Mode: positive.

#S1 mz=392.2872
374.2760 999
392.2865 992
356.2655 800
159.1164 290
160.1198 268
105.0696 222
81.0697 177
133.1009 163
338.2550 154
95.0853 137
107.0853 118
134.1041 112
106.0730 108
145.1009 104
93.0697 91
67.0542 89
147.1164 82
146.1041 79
Ion formula C24H39O4+; adduct and structure open. The selected precursor is its M+1 isotope peak. Elutes at 5.8 min.

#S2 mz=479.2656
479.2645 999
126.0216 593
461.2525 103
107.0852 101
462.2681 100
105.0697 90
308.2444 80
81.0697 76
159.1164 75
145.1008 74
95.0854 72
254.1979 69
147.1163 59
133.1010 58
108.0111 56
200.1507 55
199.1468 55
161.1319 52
Ion formula C26H40NO5S+; adduct and structure open. The selected precursor is its M+1 isotope peak. (p = 0.91). Elutes at 5.0 min.

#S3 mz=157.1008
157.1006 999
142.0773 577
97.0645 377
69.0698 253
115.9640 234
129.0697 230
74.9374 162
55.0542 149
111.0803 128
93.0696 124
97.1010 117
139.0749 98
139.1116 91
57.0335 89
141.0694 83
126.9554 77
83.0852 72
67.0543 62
Ion formula C12H13+; adduct and structure open. Elutes at 5.2 min.

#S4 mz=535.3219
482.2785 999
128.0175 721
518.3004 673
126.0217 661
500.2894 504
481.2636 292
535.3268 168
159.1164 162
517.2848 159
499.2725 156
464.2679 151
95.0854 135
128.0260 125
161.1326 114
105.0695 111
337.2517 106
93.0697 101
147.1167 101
By mass alone: 161.1326 C12H17+, 159.1164 C12H15+, 147.1167 C11H15+, 105.0695 C8H9+, 95.0854 C7H11+, 93.0697 C7H9+. No confident formula. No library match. Elutes at 5.0 min.

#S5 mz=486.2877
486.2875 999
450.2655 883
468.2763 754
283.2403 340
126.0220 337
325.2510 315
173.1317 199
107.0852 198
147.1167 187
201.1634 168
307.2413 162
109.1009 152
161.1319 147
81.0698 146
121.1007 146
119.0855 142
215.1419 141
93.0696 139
C25H44NO6S+; most likely C25H43NO6S as [M+H]+. No structure assigned. (p = 0.76). Elutes at 5.5 min.
Chance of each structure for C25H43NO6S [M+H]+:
CC(CC(=O)NCCS(=O)(=O)O)C1CCC2C1C(C)CC1C2C(O)CC2CC(O)CCC21C (16%)
CC(CC(=O)NCCS(=O)(=O)O)C1CCC2C3CCC4CC(O)CCC4(C)C3CC(O)C12C (in silico) (3%)
other (81%)
Fragment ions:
m/z 486.2875 precursor
m/z 468.2763 C25H42NO5S+ loss of H2O
m/z 450.2655 C25H40NO4S+ loss of 2 H2O
m/z 325.2510 C23H33O+
m/z 307.2413 C23H31+
m/z 215.1419 C15H19O+
m/z 201.1634 C15H21+
m/z 173.1317 C13H17+
m/z 161.1319 C12H17+
m/z 147.1167 C11H15+
m/z 126.0220 C2H8NO3S+
m/z 121.1007 C9H13+
m/z 119.0855 C9H11+
m/z 109.1009 C8H13+
m/z 107.0852 C8H11+
m/z 93.0696 C7H9+
m/z 81.0698 C6H9+

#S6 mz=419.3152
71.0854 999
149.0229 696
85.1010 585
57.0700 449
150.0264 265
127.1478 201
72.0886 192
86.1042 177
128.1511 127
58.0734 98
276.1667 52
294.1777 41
C26H43O4+; most likely C26H42O4 as [M+H]+. No structure assigned. Likely class: Benzene and substituted derivatives. (p = 0.96). Elutes at 5.5 min.
Chance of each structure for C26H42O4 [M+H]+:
Diisononyl phthalate, CC(C)CCCCCCOC(=O)c1ccccc1C(=O)OCCCCCCC(C)C (30%)
Bis(3,5,5-trimethylhexyl) phthalate, CC(CCOC(=O)c1ccccc1C(=O)OCCC(C)CC(C)(C)C)CC(C)(C)C (5%)
bis(2,4-dimethylheptyl) benzene-1,2-dicarboxylate, CCCC(C)CC(C)COC(=O)c1ccccc1C(=O)OCC(C)CC(C)CCC (3%)
other (62%)
Fragment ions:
m/z 149.0229 C8H5O3+
m/z 127.1478 C9H19+
m/z 85.1010 C6H13+
m/z 71.0854 C5H11+
m/z 57.0700 C4H9+

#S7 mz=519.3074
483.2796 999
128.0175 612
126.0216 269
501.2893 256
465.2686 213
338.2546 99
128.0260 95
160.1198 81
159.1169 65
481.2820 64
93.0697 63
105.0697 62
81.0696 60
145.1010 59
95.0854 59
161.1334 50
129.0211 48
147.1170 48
Tentative composition C25H47N2O7S+. A better scan would help confirm this. Elutes at 4.8 min.

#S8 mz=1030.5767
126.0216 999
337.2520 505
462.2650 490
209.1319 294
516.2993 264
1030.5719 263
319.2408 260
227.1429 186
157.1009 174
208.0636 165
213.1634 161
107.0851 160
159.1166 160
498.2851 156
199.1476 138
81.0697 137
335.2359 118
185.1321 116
By mass alone: 159.1166 C12H15+, 157.1009 C12H13+, 107.0851 C8H11+, 81.0697 C6H9+. No confident formula. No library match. Elutes at 5.3 min.

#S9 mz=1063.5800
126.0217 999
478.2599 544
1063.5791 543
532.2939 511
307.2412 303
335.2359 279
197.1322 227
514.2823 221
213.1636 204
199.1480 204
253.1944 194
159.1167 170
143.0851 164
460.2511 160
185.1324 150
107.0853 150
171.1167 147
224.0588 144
Tentative composition C52H91N2O16S2+. Likely class: Steroids and steroid derivatives. (p = 0.80). Elutes at 5.0 min.
Fragment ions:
m/z 1063.5791 precursor
m/z 514.2823 C26H44NO7S+
m/z 460.2511 C26H38NO4S+
m/z 253.1944 C19H25+
m/z 224.0588 C7H14NO5S+
m/z 213.1636 C16H21+
m/z 199.1480 C15H19+
m/z 197.1322 C15H17+
m/z 185.1324 C14H17+
m/z 171.1167 C13H15+
m/z 159.1167 C12H15+
m/z 143.0851 C11H11+
m/z 126.0217 C2H8NO3S+
m/z 107.0853 C8H11+

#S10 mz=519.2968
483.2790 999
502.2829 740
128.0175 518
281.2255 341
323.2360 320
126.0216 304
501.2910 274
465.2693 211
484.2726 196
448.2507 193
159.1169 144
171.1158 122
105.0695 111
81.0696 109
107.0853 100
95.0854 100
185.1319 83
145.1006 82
Tentative composition C29H43O8+. The call may need more than this one scan. Elutes at 5.0 min.

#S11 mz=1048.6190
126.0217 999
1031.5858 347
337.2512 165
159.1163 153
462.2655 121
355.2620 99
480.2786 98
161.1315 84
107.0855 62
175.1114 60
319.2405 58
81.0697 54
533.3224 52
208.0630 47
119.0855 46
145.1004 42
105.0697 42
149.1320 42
Tentative composition C52H94N3O14S2+. This ion alone may not settle the call. (p = 0.79). Elutes at 4.8 min.
Fragment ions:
m/z 1031.5858 C52H91N2O14S2+ loss of NH3
m/z 355.2620 C24H35O2+
m/z 208.0630 C7H14NO4S+
m/z 175.1114 C12H15O+
m/z 161.1315 C12H17+
m/z 159.1163 C12H15+
m/z 149.1320 C11H17+
m/z 145.1004 C11H13+
m/z 126.0217 C2H8NO3S+
m/z 119.0855 C9H11+
m/z 107.0855 C8H11+
m/z 105.0697 C8H9+
m/z 81.0697 C6H9+

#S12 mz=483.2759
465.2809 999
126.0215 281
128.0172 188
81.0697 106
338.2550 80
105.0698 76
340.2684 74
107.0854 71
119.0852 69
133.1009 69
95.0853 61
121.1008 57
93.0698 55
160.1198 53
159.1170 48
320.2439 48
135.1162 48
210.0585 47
By mass alone: 133.1009 C10H13+, 121.1008 C9H13+, 119.0852 C9H11+, 107.0854 C8H11+, 105.0698 C8H9+, 95.0853 C7H11+, 93.0698 C7H9+, 81.0697 C6H9+. No confident formula. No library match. Elutes at 5.3 min.

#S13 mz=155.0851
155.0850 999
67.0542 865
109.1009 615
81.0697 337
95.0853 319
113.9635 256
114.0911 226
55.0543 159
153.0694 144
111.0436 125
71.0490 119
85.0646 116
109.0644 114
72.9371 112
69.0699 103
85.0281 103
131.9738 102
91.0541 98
Tentative composition C12H11+. Elutes at 5.2 min.

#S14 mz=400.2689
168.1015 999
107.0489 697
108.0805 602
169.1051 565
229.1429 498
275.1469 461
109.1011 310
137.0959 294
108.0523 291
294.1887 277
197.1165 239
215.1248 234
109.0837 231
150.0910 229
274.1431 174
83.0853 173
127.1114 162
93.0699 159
Tentative composition C21H38NO6+. (p = 0.75). Elutes at 5.6 min.
Fragment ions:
m/z 229.1429 C12H21O4+
m/z 197.1165 C11H17O3+
m/z 168.1015 C9H14NO2+
m/z 150.0910 C9H12NO+
m/z 137.0959 C9H13O+
m/z 127.1114 C8H15O+
m/z 109.1011 C8H13+
m/z 108.0805 C7H10N+
m/z 107.0489 C7H7O+
m/z 93.0699 C7H9+
m/z 83.0853 C6H11+

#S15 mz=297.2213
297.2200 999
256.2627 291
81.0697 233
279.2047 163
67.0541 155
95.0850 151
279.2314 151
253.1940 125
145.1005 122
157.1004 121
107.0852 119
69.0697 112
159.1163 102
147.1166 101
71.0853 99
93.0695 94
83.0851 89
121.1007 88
Ion formula C21H29O+; adduct and structure open. This ion alone may not settle the call. (p = 0.95). Elutes at 4.5 min.
Fragment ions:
m/z 297.2200 precursor
m/z 253.1940 C19H25+ loss of C2H4O
m/z 159.1163 C12H15+
m/z 157.1004 C12H13+
m/z 147.1166 C11H15+
m/z 145.1005 C11H13+
m/z 121.1007 C9H13+
m/z 107.0852 C8H11+
m/z 95.0850 C7H11+
m/z 93.0695 C7H9+
m/z 83.0851 C6H11+
m/z 81.0697 C6H9+
m/z 71.0853 C5H11+
m/z 69.0697 C5H9+
m/z 67.0541 C5H7+

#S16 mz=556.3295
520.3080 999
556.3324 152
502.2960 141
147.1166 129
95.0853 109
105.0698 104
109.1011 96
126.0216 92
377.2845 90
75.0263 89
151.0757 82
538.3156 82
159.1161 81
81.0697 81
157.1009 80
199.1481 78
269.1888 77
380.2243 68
Ion formula C29H50NO7S+; adduct and structure open. Likely class: Steroids and steroid derivatives. A better scan would help confirm this. (p = 0.96). Elutes at 5.5 min.
Chance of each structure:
CC(CCC(O)C(C)C(=O)NCCS(=O)(=O)O)C1CCC2C3C(O)CC4CC(O)CCC4(C)C3CC(O)C12C as [M+H-H2O]+ (7%)
CC(CCCC(C)C1CC(O)C2C3CC(O)C4(O)CC(O)CCC4(C)C3CCC12C)C(=O)NCCS(=O)(=O)O as [M+H-H2O]+ (5%)
CC(=CCCC(C)C1CCC2C3C(O)CC4CC(O)CCC4(C)C3CC(O)C12C)C(=O)NCCS(=O)(=O)O as [M+H]+ (in silico) (3%)
other (85%)
Fragment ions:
m/z 556.3324 precursor
m/z 520.3080 C29H46NO5S+ loss of 2 H2O
m/z 502.2960 C29H44NO4S+ loss of 3 H2O
m/z 380.2243 C21H34NO3S+
m/z 269.1888 C19H25O+
m/z 199.1481 C15H19+
m/z 159.1161 C12H15+
m/z 157.1009 C12H13+
m/z 151.0757 C9H11O2+
m/z 147.1166 C11H15+
m/z 126.0216 C2H8NO3S+
m/z 109.1011 C8H13+
m/z 105.0698 C8H9+
m/z 95.0853 C7H11+
m/z 81.0697 C6H9+
m/z 75.0263 C3H7S+

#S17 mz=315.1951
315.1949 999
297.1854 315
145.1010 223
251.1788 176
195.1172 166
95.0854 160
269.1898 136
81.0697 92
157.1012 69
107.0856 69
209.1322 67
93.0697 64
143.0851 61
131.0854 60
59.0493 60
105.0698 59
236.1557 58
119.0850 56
Ion formula C20H27O3+; adduct and structure open. Likely class: Prenol lipids. (p = 1.00). Elutes at 5.6 min.
Chance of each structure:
CC(C)(O)c1ccc2c(c1)C(O)CC1C(C)(C(=O)O)CCCC21C as [M+H-H2O]+ (27%)
15-Hydroxy-6-en-dehydroabietic acid, CC(C)(O)c1ccc2c(c1)C=CC1C(C)(C(=O)O)CCCC21C as [M+H]+ (4%)
CC(C)(O)c1ccc2c(c1)CCC1C(C)(C(=O)O)CCC(O)C21C as [M+H-H2O]+ (3%)
other (66%)
Fragment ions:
m/z 315.1949 precursor
m/z 269.1898 C19H25O+ loss of CH2O2
m/z 251.1788 C19H23+ loss of CH2O2 + H2O
m/z 236.1557 C18H20+•
m/z 209.1322 C16H17+
m/z 195.1172 C15H15+
m/z 157.1012 C12H13+
m/z 145.1010 C11H13+
m/z 143.0851 C11H11+
m/z 131.0854 C10H11+
m/z 119.0850 C9H11+
m/z 107.0856 C8H11+
m/z 105.0698 C8H9+
m/z 95.0854 C7H11+
m/z 93.0697 C7H9+
m/z 81.0697 C6H9+
m/z 59.0493 C3H7O+

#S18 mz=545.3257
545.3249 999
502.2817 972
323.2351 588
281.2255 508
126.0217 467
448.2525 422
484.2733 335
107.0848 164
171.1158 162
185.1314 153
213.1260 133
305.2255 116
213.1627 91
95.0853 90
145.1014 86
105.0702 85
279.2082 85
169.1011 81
By mass alone: 169.1011 C13H13+, 107.0848 C8H11+, 95.0853 C7H11+. No confident formula. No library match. Elutes at 4.9 min.

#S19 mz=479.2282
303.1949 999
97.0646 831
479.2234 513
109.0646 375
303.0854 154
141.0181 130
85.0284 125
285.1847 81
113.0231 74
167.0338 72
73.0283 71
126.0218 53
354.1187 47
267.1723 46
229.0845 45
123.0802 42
Neutral losses: C6H8O6 to 303.1949. By mass alone: 141.0181 C6H5O4+, 113.0231 C5H5O3+, 109.0646 C7H9O+, 97.0646 C6H9O+, 85.0284 C4H5O2+, 73.0283 C3H5O2+. No confident formula. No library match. Elutes at 4.7 min.

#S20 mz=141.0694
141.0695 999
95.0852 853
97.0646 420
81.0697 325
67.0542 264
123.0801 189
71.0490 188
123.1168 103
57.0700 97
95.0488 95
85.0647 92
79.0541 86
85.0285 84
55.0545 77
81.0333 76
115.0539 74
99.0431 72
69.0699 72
By mass alone: 115.0539 C9H7+, 67.0542 C5H7+. No confident formula. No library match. Elutes at 5.2 min.

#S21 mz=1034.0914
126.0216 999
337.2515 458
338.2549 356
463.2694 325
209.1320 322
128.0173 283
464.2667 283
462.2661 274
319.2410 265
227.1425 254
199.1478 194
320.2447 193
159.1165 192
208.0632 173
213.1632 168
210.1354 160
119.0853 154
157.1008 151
By mass alone: 159.1165 C12H15+, 157.1008 C12H13+, 119.0853 C9H11+. No confident formula. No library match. Elutes at 5.2 min.

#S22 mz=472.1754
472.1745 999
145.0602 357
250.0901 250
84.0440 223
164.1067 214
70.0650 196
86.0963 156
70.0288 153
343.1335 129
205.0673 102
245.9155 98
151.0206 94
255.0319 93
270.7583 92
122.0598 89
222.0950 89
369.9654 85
Neutral losses: C5H7NO3 to 343.1335. By mass alone: 164.1067 C10H14NO+, 145.0602 C5H9N2O3+, 122.0598 C7H8NO+, 86.0963 C5H12N+, 84.0440 C4H6NO+, 70.0650 C4H8N+, 70.0288 C3H4NO+. No confident formula. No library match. Elutes at 4.6 min.

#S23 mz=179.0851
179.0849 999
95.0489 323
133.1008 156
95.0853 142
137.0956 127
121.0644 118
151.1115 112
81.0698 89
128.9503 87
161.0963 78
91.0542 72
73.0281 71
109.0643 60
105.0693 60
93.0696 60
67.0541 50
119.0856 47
Tentative composition C14H11+. Possibly formed in the source. Elutes at 5.3 min.

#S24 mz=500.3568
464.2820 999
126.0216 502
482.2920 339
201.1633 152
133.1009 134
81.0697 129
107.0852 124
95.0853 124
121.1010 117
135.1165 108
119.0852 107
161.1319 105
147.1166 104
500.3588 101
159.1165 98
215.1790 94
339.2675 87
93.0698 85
By mass alone: 161.1319 C12H17+, 159.1165 C12H15+, 147.1166 C11H15+, 135.1165 C10H15+, 133.1009 C10H13+, 121.1010 C9H13+, 119.0852 C9H11+, 107.0852 C8H11+, 95.0853 C7H11+, 93.0698 C7H9+, 81.0697 C6H9+. No confident formula. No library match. Elutes at 5.8 min.

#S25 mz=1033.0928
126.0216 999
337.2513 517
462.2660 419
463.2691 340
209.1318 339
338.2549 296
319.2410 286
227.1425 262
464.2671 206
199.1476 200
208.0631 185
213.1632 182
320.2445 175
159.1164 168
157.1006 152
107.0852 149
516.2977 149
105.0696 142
By mass alone: 159.1164 C12H15+, 157.1006 C12H13+, 107.0852 C8H11+, 105.0696 C8H9+. No confident formula. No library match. Elutes at 5.3 min.

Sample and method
Species: Mus musculus
MS platform: Q Exactive
Study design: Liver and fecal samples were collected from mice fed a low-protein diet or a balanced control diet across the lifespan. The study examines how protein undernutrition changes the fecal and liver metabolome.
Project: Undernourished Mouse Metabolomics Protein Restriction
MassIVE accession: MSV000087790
